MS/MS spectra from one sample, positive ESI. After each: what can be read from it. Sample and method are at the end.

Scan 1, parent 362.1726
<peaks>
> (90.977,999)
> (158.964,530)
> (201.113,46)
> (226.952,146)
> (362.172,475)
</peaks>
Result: Ion formula C21H25NNaO3+; adduct and structure open. This ion alone may not settle the call. Some main peaks are unassigned, so the spectrum may be mixed. RT = 377 s

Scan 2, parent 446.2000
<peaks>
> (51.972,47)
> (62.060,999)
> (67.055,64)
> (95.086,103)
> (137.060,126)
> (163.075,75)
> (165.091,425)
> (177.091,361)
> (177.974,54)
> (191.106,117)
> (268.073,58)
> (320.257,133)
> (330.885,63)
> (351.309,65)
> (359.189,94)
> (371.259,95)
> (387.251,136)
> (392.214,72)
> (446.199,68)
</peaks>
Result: By mass alone: 95.086 C7H11+, 67.055 C5H7+, 62.060 C2H8NO+. Formula: undetermined. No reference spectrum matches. RT = 373 s

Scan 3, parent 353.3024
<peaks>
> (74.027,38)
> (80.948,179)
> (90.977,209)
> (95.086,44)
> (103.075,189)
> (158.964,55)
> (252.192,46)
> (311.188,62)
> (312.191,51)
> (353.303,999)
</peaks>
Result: By mass alone: 103.075 C5H11O2+, 95.086 C7H11+. Formula: undetermined. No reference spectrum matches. RT = 366 s

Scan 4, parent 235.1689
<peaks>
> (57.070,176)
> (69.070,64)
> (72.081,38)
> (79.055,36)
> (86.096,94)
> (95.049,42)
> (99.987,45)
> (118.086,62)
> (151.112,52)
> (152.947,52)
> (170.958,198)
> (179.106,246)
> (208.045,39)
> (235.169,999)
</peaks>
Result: Precursor loses C4H8 to 179.106. By mass alone: 151.112 C10H15O+, 86.096 C5H12N+, 79.055 C6H7+, 72.081 C4H10N+, 69.070 C5H9+, 57.070 C4H9+. Commonly read as 86.096 (leucine or isoleucine immonium), though other structures fit. Formula: undetermined. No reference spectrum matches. RT = 374 s

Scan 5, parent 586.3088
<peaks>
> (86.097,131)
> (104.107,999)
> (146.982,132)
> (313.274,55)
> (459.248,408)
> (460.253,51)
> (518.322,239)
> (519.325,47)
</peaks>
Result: By mass alone: 104.107 C5H14NO+, 86.097 C5H12N+. Commonly read as 104.107 (choline), though other structures fit. Formula: undetermined. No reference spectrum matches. RT = 375 s

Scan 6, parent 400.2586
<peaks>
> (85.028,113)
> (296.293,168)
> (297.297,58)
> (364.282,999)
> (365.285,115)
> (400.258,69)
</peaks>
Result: Precursor loses HCl to 364.282. By mass alone: 85.028 C4H5O2+. Formula: undetermined. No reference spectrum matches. RT = 373 s

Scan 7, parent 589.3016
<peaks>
> (124.076,50) "C7H10NO+"
> (180.102,635) "C10H14NO2+"
> (271.143,41) "C16H19N2O2+"
> (299.138,999) "C17H19N2O3+"
> (300.142,109)
> (303.170,260) "C17H23N2O3+"
</peaks>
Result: Tentatively C=CC1=C(C)C(Cc2[nH]c(Cc3[nH]c(C=C4NC(=O)C(C)=C4CC)c(C)c3CCC(=O)O)c(CCC(=O)O)c2C)NC1=O or a related isomer (C33H40N4O6, [M+H]+). Class: Tetrapyrroles and derivatives. Estimated probability 0.51. RT = 380 s

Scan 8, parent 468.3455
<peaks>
> (86.096,146) "C5H12N+"
> (104.107,999) "C5H14NO+"
> (125.000,43) "C2H6O4P+"
> (184.073,217) "C5H15NO4P+"
> (360.252,108)
> (468.344,149) "C23H51NO6P+ precursor"
</peaks>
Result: Probably LPC O-15:0, C23H50NO6P, as [M+H]+. Estimated probability 0.82. RT = 366 s

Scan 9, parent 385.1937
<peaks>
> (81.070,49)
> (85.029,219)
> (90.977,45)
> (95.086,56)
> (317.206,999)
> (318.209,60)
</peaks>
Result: Formula candidates: C22H29N2O2S+ 0.83. The first would be C22H28N2O2S as [M+H]+. Assuming C22H29N2O2S+: fragments: 95.086 C7H11+, 85.029 C4H5O2+, 81.070 C6H9+. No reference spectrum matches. RT = 369 s

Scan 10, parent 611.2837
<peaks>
> (146.058,56) "C7H9NNaO+"
> (202.084,876) "C10H13NNaO2+"
> (255.015,42)
> (281.164,45) "C18H21N2O+"
> (309.121,47) "C16H18N2NaO3+"
> (313.152,999)
> (314.155,59)
> (324.151,43) "C22H18N3+"
> (325.152,585) "C17H22N2NaO3+"
> (336.897,41)
> (530.060,54)
</peaks>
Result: Likely formula C33H40N4O6 ([M+Na]+, ion C33H40N4NaO6+). Estimated probability 0.84. RT = 380 s

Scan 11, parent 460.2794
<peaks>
> (64.978,56)
> (69.070,63) "C5H9+"
> (81.070,139) "C6H9+"
> (89.060,49)
> (90.977,52)
> (95.086,148) "C7H11+"
> (107.085,137) "C8H11+"
> (109.101,124) "C8H13+"
> (119.086,59) "C9H11+"
> (121.101,59) "C9H13+"
> (145.101,65) "C11H13+"
> (147.117,62) "C11H15+"
> (151.075,999) "C9H11O2+"
> (159.117,59) "C12H15+"
> (161.132,46) "C12H17+"
> (165.091,121) "C10H13O2+"
> (176.992,148) "C3H7NaO5P+"
> (177.090,45) "C11H13O2+"
> (191.106,577) "C12H15O2+"
> (201.164,128) "C15H21+"
> (417.238,403) "C19H39NaO6P+ (loss of C2H5N)"
> (460.281,50) "C21H44NNaO6P+ precursor"
</peaks>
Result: A weak lead: LPE O-16:1, C21H44NO6P, [M+Na]+. This scan alone may not settle the call. Estimated probability 0.68. RT = 381 s

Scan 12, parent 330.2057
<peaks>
> (70.065,119) "C4H8N+"
> (72.081,518) "C4H10N+"
> (84.081,62) "C5H10N+"
> (90.977,56)
> (98.060,154) "C5H8NO+"
> (135.044,999) "C8H7O2+ (loss of C12H21NO)"
> (161.060,51) "C10H9O2+ (loss of C10H19NO)"
> (208.170,84) "C13H22NO+ (loss of C7H6O2)"
> (229.122,161) "C15H17O2+ (loss of C5H11NO)"
> (330.206,572) "C20H28NO3+ precursor"
</peaks>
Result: Tentatively Piperamide-C9:1, O=C(CCCCCCC=Cc1ccc2c(c1)OCO2)N1CCCC1 (C20H27NO3, [M+H]+). Estimated probability 0.67. RT = 372 s.
Ranked candidates for C20H27NO3 [M+H]+: Piperamide-C9:1, O=C(CCCCCCC=Cc1ccc2c(c1)OCO2)N1CCCC1 (0.67); none of these (0.33)

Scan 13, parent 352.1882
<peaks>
> (57.070,33) "C4H9+"
> (71.086,35) "C5H11+"
> (80.948,172)
> (89.060,217)
> (90.976,221)
> (133.086,118)
> (151.096,33)
> (158.964,43)
> (195.123,104)
> (315.342,31)
> (335.279,38)
> (352.189,999) "C20H27NNaO3+ precursor"
</peaks>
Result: Ion formula C20H27NNaO3+; adduct and structure open. Class: Benzodioxoles. This ion alone may not settle the call. Estimated probability 0.98. RT = 372 s

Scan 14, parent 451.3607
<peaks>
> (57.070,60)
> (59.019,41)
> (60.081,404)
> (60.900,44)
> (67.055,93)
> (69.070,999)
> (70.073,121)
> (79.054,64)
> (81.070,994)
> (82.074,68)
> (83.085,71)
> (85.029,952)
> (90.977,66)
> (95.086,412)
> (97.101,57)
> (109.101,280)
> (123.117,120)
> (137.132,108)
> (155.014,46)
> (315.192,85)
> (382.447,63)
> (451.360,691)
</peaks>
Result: Ion formula C27H48NO4+; adduct and structure open. The selected precursor is its M+1 isotope peak. Estimated probability 0.95. RT = 378 s

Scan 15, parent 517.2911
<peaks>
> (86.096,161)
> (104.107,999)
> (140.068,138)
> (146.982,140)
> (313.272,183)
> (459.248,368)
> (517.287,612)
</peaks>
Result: By mass alone: 104.107 C5H14NO+, 86.096 C5H12N+. Commonly read as 104.107 (choline), 86.096 (leucine or isoleucine immonium), though other structures fit. Formula: undetermined. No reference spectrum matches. RT = 372 s

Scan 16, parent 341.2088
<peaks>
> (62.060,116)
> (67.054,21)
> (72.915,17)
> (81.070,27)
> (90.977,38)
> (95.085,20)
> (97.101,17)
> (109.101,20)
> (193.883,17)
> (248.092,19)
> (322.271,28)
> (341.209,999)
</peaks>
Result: Best ion formula, uncertain: C20H30NaO3+. This ion alone may not settle the call. RT = 361 s

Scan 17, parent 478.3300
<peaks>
> (83.085,40) "C6H11+"
> (86.097,498) "C5H12N+"
> (104.107,999) "C5H14NO+"
> (125.000,285) "C2H6O4P+"
> (181.027,147) "C5H10O5P+"
> (184.073,307) "C5H15NO4P+"
> (240.100,85) "C8H19NO5P+"
> (395.107,46)
> (478.329,473) "C24H49NO6P+ precursor"
</peaks>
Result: Likely formula C24H48NO6P ([M+H]+, ion C24H49NO6P+). Estimated probability 0.92. RT = 365 s

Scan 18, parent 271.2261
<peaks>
> (81.070,791) "C6H9+ (loss of C10H22O3)"
> (83.086,231) "C6H11+ (loss of C10H20O3)"
> (85.101,480) "C6H13+ (loss of C10H18O3)"
> (95.086,999) "C7H11+ (loss of C9H20O3)"
> (105.070,369) "C8H9+ (loss of C8H22O3)"
> (107.086,591) "C8H11+ (loss of C8H20O3)"
> (109.101,575) "C8H13+ (loss of C8H18O3)"
> (113.096,439) "C7H13O+ (loss of C9H18O2)"
> (119.086,644) "C9H11+ (loss of C7H20O3)"
> (121.101,660) "C9H13+ (loss of C7H18O3)"
> (123.117,517) "C9H15+ (loss of C7H16O3)"
> (133.101,523) "C10H13+ (loss of C6H18O3)"
> (135.117,368) "C10H15+ (loss of C6H16O3)"
> (147.117,423) "C11H15+ (loss of C5H16O3)"
> (149.133,504) "C11H17+ (loss of C5H14O3)"
> (159.116,318)
> (161.133,657)
> (163.148,362)
> (175.148,389) "C13H19+ (loss of C3H12O3)"
> (192.911,400)
> (201.164,525) "C15H21+ (loss of CH10O3)"
> (215.180,532)
</peaks>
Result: Likely formula C16H30O3 ([M+H]+, ion C16H31O3+). Estimated probability 0.79. RT = 380 s

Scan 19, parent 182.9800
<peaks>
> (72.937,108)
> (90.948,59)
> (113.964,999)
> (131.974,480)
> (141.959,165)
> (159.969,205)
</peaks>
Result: Reads as inorganic or metal-containing ion. Estimated probability 0.80. RT = 376 s

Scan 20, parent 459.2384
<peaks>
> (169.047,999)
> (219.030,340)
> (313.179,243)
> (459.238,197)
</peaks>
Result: Formula: undetermined. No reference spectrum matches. RT = 371 s

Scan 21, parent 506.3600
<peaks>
> (86.096,103) "C5H12N+"
> (104.107,999) "C5H14NO+"
> (125.000,61) "C2H6O4P+"
> (184.073,117) "C5H15NO4P+"
> (506.361,89) "C26H53NO6P+ precursor"
</peaks>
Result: Probably LPC O-18:2, C26H52NO6P, as [M+H]+. Estimated probability 0.78. RT = 370 s

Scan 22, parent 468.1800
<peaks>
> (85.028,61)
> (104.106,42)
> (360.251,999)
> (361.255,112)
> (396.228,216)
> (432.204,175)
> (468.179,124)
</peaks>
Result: Precursor loses HCl to 432.204. By mass alone: 85.028 C4H5O2+. Formula: undetermined. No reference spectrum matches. RT = 373 s

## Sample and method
Organism: Homo sapiens
Instrument: Q Exactive
Preparation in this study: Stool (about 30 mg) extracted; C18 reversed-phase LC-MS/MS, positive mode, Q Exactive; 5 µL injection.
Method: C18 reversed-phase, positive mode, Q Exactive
Clinical group: inflammatory bowel disease
Material: feces
Study: SEED - Hyperbaric
Tags: stool
